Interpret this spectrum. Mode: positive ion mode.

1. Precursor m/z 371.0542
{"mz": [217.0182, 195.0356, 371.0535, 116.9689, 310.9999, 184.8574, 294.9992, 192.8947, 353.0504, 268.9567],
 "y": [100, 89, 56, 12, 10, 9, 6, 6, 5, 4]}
Likely metal adduct ion. A better scan would help confirm this. Estimated probability 0.65. Retention 7.2 min.

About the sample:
Species: Mus musculus
Sample metadata: method: QTOF positive mode; treatment: western diet (maternal); material: plasma; time: 10.5 months of age
Project: Metabolomics Workbench ST000779 - GNPS - Lipidomics pilot project for mice exposure to bisphenol A and high fat diets
